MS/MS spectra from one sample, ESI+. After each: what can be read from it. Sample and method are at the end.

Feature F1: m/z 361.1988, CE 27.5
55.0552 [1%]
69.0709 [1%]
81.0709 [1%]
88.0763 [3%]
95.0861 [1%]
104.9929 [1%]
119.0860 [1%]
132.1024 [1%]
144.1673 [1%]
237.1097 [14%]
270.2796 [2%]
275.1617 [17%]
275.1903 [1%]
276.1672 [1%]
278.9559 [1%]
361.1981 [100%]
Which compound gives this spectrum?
Fragments with one fitting formula: 119.0860 C9H11+, 95.0861 C7H11+, 88.0763 C4H10NO+. No confident formula. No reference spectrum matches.

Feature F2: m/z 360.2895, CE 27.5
55.0550 [2%] C4H7+
59.0499 [1%]
67.0550 [4%] C5H7+
69.0707 [2%] C5H9+
71.0500 [3%] C4H7O+
79.0550 [3%] C6H7+
81.0704 [2%] C6H9+
83.0860 [1%] C6H11+
91.0548 [2%] C7H7+
93.0703 [3%] C7H9+
95.0859 [2%] C7H11+
97.0652 [1%] C6H9O+
97.1017 [1%] C7H13+
105.0705 [1%]
106.0655 [3%] C7H8N+
107.0858 [1%] C8H11+
109.1016 [2%] C8H13+
118.0654 [3%] C8H8N+
121.1012 [2%] C9H13+
125.0962 [1%] C8H13O+
131.0729 [2%] C9H9N+•
132.0806 [1%] C9H10N+
146.0965 [3%] C10H12N+
153.1274 [1%] C10H17O+
155.1067 [1%] C9H15O2+
160.1119 [4%] C11H14N+
173.1175 [3%]
188.1422 [2%]
202.1586 [2%] C14H20N+
216.1749 [3%] C15H22N+
244.2059 [4%] C17H26N+
272.2007 [23%] C18H26NO+ (C5H12O lost)
273.2040 [2%]
275.2011 [1%] C18H27O2+ (C5H11N lost)
290.2111 [5%] C18H28NO2+ (C5H10 lost)
360.2893 [100%] C23H38NO2+ (precursor)
Annotation?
Ion C23H38NO2+, likely [M+H]+ of C23H37NO2; structure open.

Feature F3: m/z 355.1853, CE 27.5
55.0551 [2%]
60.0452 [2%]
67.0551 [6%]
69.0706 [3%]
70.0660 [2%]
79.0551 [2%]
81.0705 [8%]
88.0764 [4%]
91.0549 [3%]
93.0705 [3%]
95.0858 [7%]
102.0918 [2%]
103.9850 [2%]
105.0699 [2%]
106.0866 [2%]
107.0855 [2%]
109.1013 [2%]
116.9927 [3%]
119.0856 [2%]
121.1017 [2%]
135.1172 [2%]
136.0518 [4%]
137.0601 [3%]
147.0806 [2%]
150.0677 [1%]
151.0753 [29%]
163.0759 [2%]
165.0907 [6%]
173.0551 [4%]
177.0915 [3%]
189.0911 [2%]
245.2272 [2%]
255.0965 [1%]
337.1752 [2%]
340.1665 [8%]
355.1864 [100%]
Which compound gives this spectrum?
Fragments with one fitting formula: 137.0601 C8H9O2+, 135.1172 C10H15+, 121.1017 C9H13+, 119.0856 C9H11+, 109.1013 C8H13+, 107.0855 C8H11+, 106.0866 C4H12NO2+, 105.0699 C8H9+, 102.0918 C5H12NO+, 95.0858 C7H11+. Candidate ion formulas, none certain: C17H27N2O6+ 0.37. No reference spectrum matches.

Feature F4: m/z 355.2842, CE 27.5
55.0550 [28%] C4H7+
57.0344 [7%] C3H5O+
57.0707 [14%] C4H9+
67.0550 [65%] C5H7+
69.0706 [39%] C5H9+
71.0862 [13%] C5H11+
79.0549 [20%] C6H7+
81.0705 [100%] C6H9+
83.0862 [23%] C6H11+
91.0546 [14%] C7H7+
93.0703 [25%] C7H9+
95.0860 [77%] C7H11+
97.0655 [11%] C6H9O+
97.1017 [19%] C7H13+
99.0812 [7%] C6H11O+
105.0701 [11%] C8H9+
107.0859 [20%] C8H11+
109.1015 [41%] C8H13+
111.0811 [8%] C7H11O+
119.0857 [18%] C9H11+
121.1012 [28%] C9H13+
123.1170 [20%] C9H15+
133.1013 [20%] C10H13+
135.1170 [18%] C10H15+
137.1329 [9%] C10H17+
147.1172 [11%] C11H15+
149.1331 [12%] C11H17+
161.1325 [19%] C12H17+
163.1488 [11%] C12H19+
165.1279 [9%] C11H17O+
175.1483 [14%] C13H19+
245.2262 [43%] C18H29+
263.2371 [52%] C18H31O+ (C3H8O3 lost)
291.2612 [6%]
319.2534 [19%]
337.2682 [47%]
Annotation?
Ion C21H39O4+, likely [M+H]+ of C21H38O4; structure open.

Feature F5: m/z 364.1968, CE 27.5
55.0550 [4%]
57.0344 [8%] C3H5O+
69.0342 [4%] C4H5O+
75.0447 [14%] C3H7O2+
79.0548 [10%] C6H7+
81.0341 [6%] C5H5O+
81.0706 [15%] C6H9+
85.0290 [17%] C4H5O2+
91.0548 [9%] C7H7+
93.0704 [98%] C7H9+
95.0496 [5%] C6H7O+
95.0861 [8%] C7H11+
97.0292 [6%] C5H5O2+
105.0703 [7%] C8H9+
111.0807 [15%] C7H11O+
121.1014 [100%] C9H13+
122.1050 [5%]
125.0599 [3%]
136.0618 [86%]
139.1118 [21%] C9H15O+
145.0498 [4%] C6H9O4+
149.0960 [13%] C10H13O+
167.1067 [44%] C10H15O2+
169.1227 [4%]
304.0815 [8%]
320.1853 [4%]
346.1872 [13%] C16H28NO7+ (H2O lost)
364.1978 [71%] C16H30NO8+ (precursor)
What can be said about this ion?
Tentatively CC(=CCO)CCC=C(C)C(=O)OC1OC(CO)C(O)C(O)C1O or a related isomer (C16H26O8, [M+NH4]+).

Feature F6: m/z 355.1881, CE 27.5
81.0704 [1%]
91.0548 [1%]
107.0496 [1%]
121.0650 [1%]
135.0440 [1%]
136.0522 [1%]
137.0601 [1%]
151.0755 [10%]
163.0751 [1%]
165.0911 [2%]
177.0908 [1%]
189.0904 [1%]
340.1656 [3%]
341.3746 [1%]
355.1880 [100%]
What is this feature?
Candidate ion formulas, none certain: C15H32O7P+ 0.54; C20H28NaO4+ 0.20. The first would be C15H31O7P as [M+H]+. Assuming C15H32O7P+: fragment formulas: 189.0904 C12H13O2+, 177.0908 C11H13O2+, 165.0911 C10H13O2+, 163.0751 C10H11O2+, 151.0755 C9H11O2+, 137.0601 C8H9O2+, 135.0440 C8H7O2+, 121.0650 C8H9O+, 107.0496 C7H7O+, 91.0548 C7H7+, 81.0704 C6H9+. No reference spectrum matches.

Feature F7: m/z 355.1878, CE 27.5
91.0547 [3%] C7H7+
107.0496 [3%] C7H7O+
121.0650 [3%] C8H9O+
135.0439 [2%]
135.0805 [3%] C9H11O+
136.0519 [10%] C8H8O2+•
137.0598 [4%] C8H9O2+
147.0804 [4%] C10H11O+
150.0674 [4%]
151.0753 [56%] C9H11O2+
152.0795 [2%]
163.0753 [3%] C10H11O2+
165.0911 [14%] C10H13O2+
175.0754 [2%]
177.0911 [5%] C11H13O2+
189.0908 [5%] C12H13O2+
191.1065 [2%] C12H15O2+
203.1071 [2%] C13H15O2+
217.1224 [2%]
323.1643 [2%]
340.1667 [15%]
355.1874 [100%] C20H28NaO4+ (precursor)
Identity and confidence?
Best ion formula, uncertain: C20H28NaO4+. This spectrum alone may not be enough to confirm it.

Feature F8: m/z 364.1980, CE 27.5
81.0341 [4%]
136.0618 [100%] C5H6N5+
364.1976 [34%] C17H26N5O4+ (precursor)
Identity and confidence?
Best ion formula, uncertain: C17H26N5O4+.

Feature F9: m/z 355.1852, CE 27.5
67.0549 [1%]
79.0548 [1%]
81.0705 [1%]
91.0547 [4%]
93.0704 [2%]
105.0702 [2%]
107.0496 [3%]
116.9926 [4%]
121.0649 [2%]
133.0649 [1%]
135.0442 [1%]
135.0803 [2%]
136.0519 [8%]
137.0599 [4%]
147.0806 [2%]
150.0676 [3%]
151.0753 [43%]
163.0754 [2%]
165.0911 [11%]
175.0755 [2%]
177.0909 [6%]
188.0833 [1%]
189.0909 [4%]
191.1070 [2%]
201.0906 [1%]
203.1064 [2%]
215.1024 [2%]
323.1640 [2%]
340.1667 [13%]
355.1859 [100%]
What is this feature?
Fragments with one fitting formula: 137.0599 C8H9O2+, 135.0803 C9H11O+, 107.0496 C7H7O+, 91.0547 C7H7+. No confident formula. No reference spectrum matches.

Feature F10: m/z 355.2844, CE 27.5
55.0551 [33%] C4H7+
57.0708 [12%] C4H9+
67.0550 [80%] C5H7+
69.0707 [45%] C5H9+
79.0549 [29%] C6H7+
81.0705 [94%] C6H9+
83.0861 [32%] C6H11+
91.0547 [28%] C7H7+
93.0704 [28%] C7H9+
95.0860 [81%] C7H11+
97.1016 [22%] C7H13+
105.0703 [22%] C8H9+
107.0859 [20%] C8H11+
109.1015 [44%] C8H13+
119.0857 [22%] C9H11+
121.1014 [27%] C9H13+
123.1169 [22%] C9H15+
133.1014 [24%] C10H13+
135.1168 [10%] C10H15+
136.0520 [18%] C8H8O2+•
137.1324 [10%] C10H17+
147.1168 [19%] C11H15+
149.1329 [14%] C11H17+
151.0753 [100%] C9H11O2+
161.1326 [12%] C12H17+
163.1483 [11%] C12H19+
165.0911 [20%] C10H13O2+
175.1483 [13%] C13H19+
177.0911 [10%] C11H13O2+
245.2266 [41%] C18H29+
263.2372 [44%] C18H31O+ (C3H8O3 lost)
315.1628 [12%]
333.1726 [27%]
337.2732 [29%] C21H37O3+ (H2O lost)
340.1670 [29%]
355.2840 [12%] C21H39O4+ (precursor)
Annotation?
Ion C21H39O4+, likely [M+H]+ of C21H38O4; structure open.

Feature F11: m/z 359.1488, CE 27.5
79.0550 [5%] C6H7+
91.0547 [23%] C7H7+
93.0705 [4%]
95.0496 [4%]
98.0607 [5%]
103.0546 [7%] C8H7+
105.0341 [4%]
105.0704 [9%] C8H9+
107.0494 [6%] C7H7O+
109.0647 [4%] C7H9O+
115.0547 [4%]
119.0494 [24%] C8H7O+
121.0649 [5%] C8H9O+
122.0364 [7%]
131.0494 [4%]
133.0650 [7%] C9H9O+
134.0813 [12%]
137.0598 [100%] C8H9O2+
147.0440 [17%] C9H7O2+
149.0598 [10%] C9H9O2+
151.0753 [10%] C9H11O2+
159.0804 [4%]
161.0598 [24%] C10H9O2+
162.0676 [8%]
172.0968 [8%]
175.0754 [20%] C11H11O2+
179.0707 [8%] C10H11O3+
187.0754 [13%] C12H11O2+
193.0866 [9%] C11H13O3+
200.0918 [20%]
205.0858 [13%] C12H13O3+
219.0807 [6%]
251.1069 [5%] C17H15O2+
279.1015 [6%] C18H15O3+ (C2H8O3 lost)
309.1109 [4%]
311.1272 [4%] C19H19O4+ (CH4O2 lost)
Which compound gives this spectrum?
[M+H-H2O]+ of C20H24O7; best candidate, uncertain: COc1cc(C(O)C(CO)Oc2ccc(C=CCO)cc2OC)ccc1O.
Candidates for C20H24O7 [M+H-H2O]+, with the chance of each: COc1cc(C(O)C(CO)Oc2ccc(C=CCO)cc2OC)ccc1O 0.57; other 0.43

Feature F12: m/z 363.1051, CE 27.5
71.0796 [4%]
84.0815 [4%]
85.0291 [6%] C4H5O2+
86.0967 [4%]
98.9847 [7%]
104.9936 [3%]
123.0442 [5%] C7H7O2+
140.0686 [3%]
167.0704 [100%] C9H11O3+
216.1138 [5%]
363.1035 [54%] C16H20NaO8+ (precursor)
What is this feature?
Best ion formula, uncertain: C16H20NaO8+.

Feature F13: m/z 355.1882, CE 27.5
55.0552 [1%]
67.0552 [1%] C5H7+
69.0964 [3%]
79.0551 [1%] C6H7+
81.0706 [1%] C6H9+
91.0549 [1%] C7H7+
93.0703 [1%] C7H9+
105.0705 [1%] C8H9+
107.0497 [1%] C7H7O+
133.0651 [1%]
135.0449 [1%] C8H7O2+
135.0808 [1%] C9H11O+
136.0519 [3%] C8H8O2+•
137.0601 [1%] C8H9O2+
143.0865 [1%] C11H11+
147.0807 [1%] C10H11O+
150.0683 [1%]
151.0755 [21%] C9H11O2+
163.0758 [1%] C10H11O2+
165.0913 [5%] C10H13O2+
177.0916 [2%] C11H13O2+
188.0827 [1%]
189.0909 [1%] C12H13O2+
203.1068 [1%] C13H15O2+
207.0655 [1%] C11H11O4+
337.1770 [3%] C20H26NaO3+ (H2O lost)
340.1667 [5%]
341.1732 [1%]
355.1877 [100%] C20H28NaO4+ (precursor)
What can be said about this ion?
Best ion formula, uncertain: C20H28NaO4+. This spectrum alone may not be enough to confirm it.

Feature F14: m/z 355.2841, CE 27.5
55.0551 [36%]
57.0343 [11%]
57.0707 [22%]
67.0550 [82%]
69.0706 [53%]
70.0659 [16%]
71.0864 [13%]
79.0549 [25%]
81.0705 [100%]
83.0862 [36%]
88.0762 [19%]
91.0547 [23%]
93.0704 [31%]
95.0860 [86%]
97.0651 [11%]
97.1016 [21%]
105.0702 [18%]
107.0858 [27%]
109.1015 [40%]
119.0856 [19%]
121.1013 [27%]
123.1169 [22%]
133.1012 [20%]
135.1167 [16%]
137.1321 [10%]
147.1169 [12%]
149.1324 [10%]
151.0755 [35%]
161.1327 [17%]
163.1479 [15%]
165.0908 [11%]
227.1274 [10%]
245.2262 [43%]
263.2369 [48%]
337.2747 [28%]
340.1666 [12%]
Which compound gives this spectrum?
Neutral losses: H2O to 337.2747. Fragments with one fitting formula: 163.1479 C12H19+, 151.0755 C9H11O2+, 149.1324 C11H17+, 147.1169 C11H15+, 135.1167 C10H15+, 133.1012 C10H13+, 123.1169 C9H15+, 121.1013 C9H13+, 119.0856 C9H11+, 109.1015 C8H13+, 107.0858 C8H11+, 105.0702 C8H9+, 97.1016 C7H13+, 97.0651 C6H9O+, 95.0860 C7H11+, 93.0704 C7H9+, 91.0547 C7H7+, 88.0762 C4H10NO+. No confident formula. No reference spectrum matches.

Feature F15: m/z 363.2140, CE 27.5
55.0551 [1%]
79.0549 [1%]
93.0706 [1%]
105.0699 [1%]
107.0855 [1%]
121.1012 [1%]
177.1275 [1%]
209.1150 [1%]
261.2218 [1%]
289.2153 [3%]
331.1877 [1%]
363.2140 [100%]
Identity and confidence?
Neutral losses: CH4O to 331.1877. Fragments with one fitting formula: 121.1012 C9H13+, 107.0855 C8H11+, 105.0699 C8H9+. No confident formula. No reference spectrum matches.

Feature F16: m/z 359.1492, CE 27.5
79.0549 [5%] C6H7+
91.0549 [21%] C7H7+
93.0704 [3%]
98.0607 [4%]
103.0547 [5%] C8H7+
105.0704 [8%] C8H9+
107.0497 [4%] C7H7O+
109.0655 [5%] C7H9O+
115.0551 [4%]
119.0495 [24%] C8H7O+
121.0653 [5%] C8H9O+
122.0366 [8%]
131.0494 [4%] C9H7O+
133.0650 [7%] C9H9O+
134.0815 [7%]
137.0599 [100%] C8H9O2+
147.0441 [13%] C9H7O2+
147.0805 [4%]
149.0600 [9%] C9H9O2+
151.0758 [10%] C9H11O2+
159.0804 [4%] C11H11O+
161.0599 [24%] C10H9O2+
162.0677 [8%]
172.0968 [5%]
175.0756 [21%] C11H11O2+
179.0705 [7%] C10H11O3+
187.0754 [14%] C12H11O2+
191.0859 [4%] C15H11+
193.0858 [7%] C11H13O3+
200.0921 [12%]
205.0861 [13%] C12H13O3+
219.0808 [4%]
251.1066 [5%] C17H15O2+
279.1020 [5%] C18H15O3+ (C2H8O3 lost)
309.1133 [4%] C19H17O4+ (CH6O2 lost)
311.1272 [4%] C19H19O4+ (CH4O2 lost)
What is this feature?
[M+H-H2O]+ of C20H24O7; best candidate, uncertain: COc1cc(C(O)C(CO)Oc2ccc(C=CCO)cc2OC)ccc1O.
Candidates for C20H24O7 [M+H-H2O]+, with the chance of each: COc1cc(C(O)C(CO)Oc2ccc(C=CCO)cc2OC)ccc1O 0.58; other 0.42

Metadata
Species named by the depositors: Rostellularia procumbens
Instrument: Q Exactive
Dataset: Reference metabolome of Rostellularia procumbens, several tissues, redundant spectra removed
